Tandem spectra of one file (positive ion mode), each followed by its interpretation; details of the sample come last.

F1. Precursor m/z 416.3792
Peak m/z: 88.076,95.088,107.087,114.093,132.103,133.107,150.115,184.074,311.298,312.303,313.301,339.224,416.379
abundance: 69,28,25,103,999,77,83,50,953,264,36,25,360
Low-mass fragments fit 132.103 C6H14NO2+, 88.076 C4H10NO+. Eluted at 7.3 min.

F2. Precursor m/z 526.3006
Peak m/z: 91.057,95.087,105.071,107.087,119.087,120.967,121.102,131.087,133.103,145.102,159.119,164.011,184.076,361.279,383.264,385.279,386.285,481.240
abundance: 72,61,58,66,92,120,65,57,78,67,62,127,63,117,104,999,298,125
Neutral losses: C2H8NO4P to 385.279. Low-mass fragments fit 145.102 C11H13+, 131.087 C10H11+, 121.102 C9H13+, 119.087 C9H11+, 107.087 C8H11+. Eluted at 6.1 min.

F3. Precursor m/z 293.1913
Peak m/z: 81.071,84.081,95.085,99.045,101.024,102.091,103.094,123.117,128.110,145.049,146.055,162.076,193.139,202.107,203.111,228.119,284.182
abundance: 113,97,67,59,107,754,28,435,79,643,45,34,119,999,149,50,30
Low-mass fragments fit 123.117 C9H15+, 84.081 C5H10N+. Eluted at 2.6 min.

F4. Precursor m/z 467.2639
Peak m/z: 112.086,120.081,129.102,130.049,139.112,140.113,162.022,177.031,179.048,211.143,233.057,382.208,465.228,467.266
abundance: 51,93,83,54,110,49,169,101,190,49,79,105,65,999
Best ion formula, uncertain: C24H36N4NaO4+. This scan alone may not settle the call. Eluted at 3.2 min.
Fragment ions: 467.266 = C24H36N4NaO4+ (precursor) | 382.208 = C20H29N3NaO3+ (C4H7NO lost) | 179.048 = C11H8NaO+ | 177.031 = C11H6NaO+ | 139.112 = C9H15O+ | 130.049 = C5H8NO3+ | 129.102 = C6H13N2O+ | 120.081 = C8H10N+ | 112.086 = C5H10N3+
Candidates for C24H36N4O4 [M+Na]+, with the chance of each: CC(C)NC(=O)N1CCC(CC(=O)O)C(CCN2CC3CC(C2)c2cccc(=O)n2C3)C1, p=9% | CCCNC(=O)N(C)CC1Oc2ncc(C3=CCCC3)cc2C(=O)N(C(C)CO)CC1C, p=4% | not listed, p=87%

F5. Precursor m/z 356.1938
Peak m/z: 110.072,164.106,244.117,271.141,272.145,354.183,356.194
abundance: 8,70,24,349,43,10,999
Ion C18H27N3NaO3+, likely [M+Na]+ of C18H27N3O3; structure open. This ion alone may not settle the call. Eluted at 2.9 min.
Fragment ions: 356.194 = C18H27N3NaO3+ (precursor) | 271.141 = C14H20N2NaO2+ (C4H7NO lost)

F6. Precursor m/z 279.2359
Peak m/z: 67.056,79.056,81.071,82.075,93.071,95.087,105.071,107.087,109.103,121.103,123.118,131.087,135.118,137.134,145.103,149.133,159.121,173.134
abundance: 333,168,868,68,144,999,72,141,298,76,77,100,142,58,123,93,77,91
Not annotated. Eluted at 6.5 min.

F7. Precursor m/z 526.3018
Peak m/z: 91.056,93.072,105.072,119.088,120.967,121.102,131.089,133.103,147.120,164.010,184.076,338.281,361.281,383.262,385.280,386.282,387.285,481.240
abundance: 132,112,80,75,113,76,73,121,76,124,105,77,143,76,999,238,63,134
Low-mass fragments fit 121.102 C9H13+. Eluted at 6.1 min.

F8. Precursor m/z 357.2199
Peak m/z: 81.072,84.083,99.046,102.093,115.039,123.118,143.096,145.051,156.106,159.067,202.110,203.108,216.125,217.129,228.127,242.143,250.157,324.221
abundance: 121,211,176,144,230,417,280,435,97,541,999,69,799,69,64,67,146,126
Low-mass fragments fit 123.118 C9H15+, 115.039 C5H7O3+. Eluted at 3.5 min.

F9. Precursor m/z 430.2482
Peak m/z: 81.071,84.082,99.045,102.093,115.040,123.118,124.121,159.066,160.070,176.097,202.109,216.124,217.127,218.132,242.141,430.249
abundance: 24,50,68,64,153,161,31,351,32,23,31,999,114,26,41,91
Low-mass fragments fit 123.118 C9H15+, 99.045 C5H7O2+, 84.082 C5H10N+. Eluted at 3.4 min.

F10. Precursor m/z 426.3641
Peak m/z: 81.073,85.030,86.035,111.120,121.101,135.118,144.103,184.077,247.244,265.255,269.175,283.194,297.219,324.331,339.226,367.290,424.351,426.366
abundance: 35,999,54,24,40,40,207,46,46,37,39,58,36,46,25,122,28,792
Neutral losses: C3H9N to 367.290. Low-mass fragments fit 144.103 C7H14NO2+. Eluted at 7.0 min.

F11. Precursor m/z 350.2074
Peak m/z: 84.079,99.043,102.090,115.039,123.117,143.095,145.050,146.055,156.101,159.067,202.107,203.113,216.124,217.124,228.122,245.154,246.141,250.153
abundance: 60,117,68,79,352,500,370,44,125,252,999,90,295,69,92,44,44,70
Ion C18H28N3O4+, likely [M+H]+ of C18H27N3O4; structure open. This scan alone may not settle the call. Eluted at 3.1 min.
Fragment ions: 245.154 = C16H21O2+ | 228.122 = C11H18NO4+ | 216.124 = C10H18NO4+ | 202.107 = C9H16NO4+ | 145.050 = C6H9O4+ | 123.117 = C9H15+ | 115.039 = C5H7O3+ | 102.090 = C5H12NO+
Candidates for C18H27N3O4 [M+H]+, with the chance of each: Leu-Ala-Phe, CC(C)CC(N)C(=O)NC(C)C(=O)NC(Cc1ccccc1)C(=O)O, p=6% | Phe-Ala-Ile, CCC(C)C(NC(=O)C(C)NC(=O)C(N)Cc1ccccc1)C(=O)O, p=6% | Phe-Ile-Ala, CCC(C)C(NC(=O)C(N)Cc1ccccc1)C(=O)NC(C)C(=O)O, p=4% | Ala-Phe-Leu, CC(C)CC(NC(=O)C(Cc1ccccc1)NC(=O)C(C)N)C(=O)O, p=4% | Phe-Leu-Ala, CC(C)CC(NC(=O)C(N)Cc1ccccc1)C(=O)NC(C)C(=O)O, p=4% | not listed, p=76%

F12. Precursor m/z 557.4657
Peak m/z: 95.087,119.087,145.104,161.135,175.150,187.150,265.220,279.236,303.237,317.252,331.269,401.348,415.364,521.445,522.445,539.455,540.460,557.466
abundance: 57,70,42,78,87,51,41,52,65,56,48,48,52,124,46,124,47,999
Neutral losses: H2O to 539.455, 2 H2O to 521.445. Low-mass fragments fit 95.087 C7H11+. Eluted at 6.5 min.

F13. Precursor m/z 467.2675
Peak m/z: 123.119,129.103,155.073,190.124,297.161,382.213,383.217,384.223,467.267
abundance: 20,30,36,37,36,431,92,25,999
Best ion formula, uncertain: C24H36N4NaO4+. Eluted at 3.3 min.
Fragment ions: 467.267 = C24H36N4NaO4+ (precursor) | 190.124 = C12H16NO+ | 129.103 = C6H13N2O+
Candidates for C24H36N4O4 [M+Na]+, with the chance of each: CCCNC(=O)N(C)CC1Oc2ncc(C3=CCCC3)cc2C(=O)N(C(C)CO)CC1C, p=11% | CC(C)NC(=O)N(C)CC1Oc2ccc(NC(=O)C3CC3)cc2C(=O)N(C(C)C)CC1C (in silico), p=6% | CC(C)NC(=O)N1CCC(CC(=O)O)C(CCN2CC3CC(C2)c2cccc(=O)n2C3)C1, p=4% | not listed, p=79%

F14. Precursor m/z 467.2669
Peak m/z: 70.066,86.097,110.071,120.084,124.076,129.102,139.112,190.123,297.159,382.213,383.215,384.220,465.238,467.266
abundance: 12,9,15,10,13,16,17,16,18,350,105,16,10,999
Best ion formula, uncertain: C24H36N4NaO4+. This scan alone may not settle the call. Eluted at 3.3 min.
Fragment ions: 467.266 = C24H36N4NaO4+ (precursor) | 190.123 = C12H16NO+ | 139.112 = C9H15O+ | 129.102 = C6H13N2O+ | 110.071 = C5H8N3+
Candidates for C24H36N4O4 [M+Na]+, with the chance of each: CC(C)NC(=O)N1CCC(CC(=O)O)C(CCN2CC3CC(C2)c2cccc(=O)n2C3)C1, p=8% | CCCNC(=O)N(C)CC1Oc2ncc(C3=CCCC3)cc2C(=O)N(C(C)CO)CC1C, p=3% | not listed, p=89%

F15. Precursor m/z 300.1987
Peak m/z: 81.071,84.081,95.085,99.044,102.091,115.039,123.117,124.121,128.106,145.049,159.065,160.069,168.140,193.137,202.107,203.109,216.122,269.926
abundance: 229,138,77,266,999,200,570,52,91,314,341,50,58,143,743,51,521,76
Reads as magnesium adduct ion (MgC12H31NO4Na+). Eluted at 2.9 min.

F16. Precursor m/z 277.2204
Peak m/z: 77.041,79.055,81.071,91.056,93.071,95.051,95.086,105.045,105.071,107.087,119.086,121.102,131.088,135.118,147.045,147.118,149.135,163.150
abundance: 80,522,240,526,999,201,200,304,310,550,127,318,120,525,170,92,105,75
Unknown. Eluted at 6.2 min.

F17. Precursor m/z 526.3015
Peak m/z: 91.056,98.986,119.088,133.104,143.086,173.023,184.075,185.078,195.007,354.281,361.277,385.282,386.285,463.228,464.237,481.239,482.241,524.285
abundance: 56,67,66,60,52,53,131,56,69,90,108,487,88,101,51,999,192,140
Neutral losses: C2H8NO4P to 385.282. Low-mass fragments fit 143.086 C11H11+. Eluted at 6.2 min.

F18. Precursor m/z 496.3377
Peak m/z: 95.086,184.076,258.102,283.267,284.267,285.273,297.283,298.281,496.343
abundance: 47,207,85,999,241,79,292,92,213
Best ion formula, uncertain: C24H51NO7P+. This scan alone may not settle the call. Eluted at 7.2 min.

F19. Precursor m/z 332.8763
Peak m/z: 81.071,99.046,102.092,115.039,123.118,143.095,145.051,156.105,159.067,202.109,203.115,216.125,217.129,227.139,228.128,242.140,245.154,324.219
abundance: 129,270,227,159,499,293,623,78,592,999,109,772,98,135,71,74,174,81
Low-mass fragments fit 123.118 C9H15+, 115.039 C5H7O3+, 102.092 C5H12NO+. Eluted at 3.4 min.

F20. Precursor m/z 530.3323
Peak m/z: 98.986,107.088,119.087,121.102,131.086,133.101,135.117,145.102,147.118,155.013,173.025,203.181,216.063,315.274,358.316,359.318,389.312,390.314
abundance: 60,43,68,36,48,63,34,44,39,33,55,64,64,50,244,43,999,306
Neutral losses: C2H8NO4P to 389.312. Low-mass fragments fit 133.101 C10H13+, 119.087 C9H11+. Eluted at 6.6 min.

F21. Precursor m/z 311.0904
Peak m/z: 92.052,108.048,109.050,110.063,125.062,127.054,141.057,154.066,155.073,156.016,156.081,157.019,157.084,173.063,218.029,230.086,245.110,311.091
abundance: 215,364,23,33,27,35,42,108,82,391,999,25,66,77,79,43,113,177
Low-mass fragments fit 156.081 C11H10N+. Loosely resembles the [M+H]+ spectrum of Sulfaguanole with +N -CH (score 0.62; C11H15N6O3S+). Eluted at 3.8 min.

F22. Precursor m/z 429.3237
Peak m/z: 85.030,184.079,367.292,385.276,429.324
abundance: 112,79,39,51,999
Best ion formula, uncertain: C24H45O6+. This scan alone may not settle the call. Eluted at 7.3 min.

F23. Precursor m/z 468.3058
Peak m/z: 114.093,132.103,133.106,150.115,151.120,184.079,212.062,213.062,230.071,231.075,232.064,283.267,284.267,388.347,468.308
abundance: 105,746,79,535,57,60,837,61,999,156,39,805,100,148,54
Neutral losses: SO3 to 388.347. Low-mass fragments fit 132.103 C6H14NO2+. Eluted at 6.9 min.

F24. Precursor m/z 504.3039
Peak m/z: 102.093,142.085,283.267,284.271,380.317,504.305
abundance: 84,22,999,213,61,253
Best ion formula, uncertain: C23H48NNaO7P+. This scan alone may not settle the call. Eluted at 6.8 min.

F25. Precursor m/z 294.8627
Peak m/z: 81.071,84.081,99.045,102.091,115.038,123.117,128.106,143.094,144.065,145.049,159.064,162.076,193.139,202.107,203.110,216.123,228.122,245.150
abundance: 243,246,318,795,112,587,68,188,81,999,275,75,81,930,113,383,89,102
Low-mass fragments fit 84.081 C5H10N+, 81.071 C6H9+. Possible markers: 84.081 (lysine or pipecolate immonium). Eluted at 3.1 min.

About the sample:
Organism: Mus musculus
Acquired on: impact
Preparation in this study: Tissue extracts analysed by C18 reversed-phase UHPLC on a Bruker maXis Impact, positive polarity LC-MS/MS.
Method: C18 RP-UHPLC positive maXis Impact
Material: uterus
Treatment: Candida colonization
Repository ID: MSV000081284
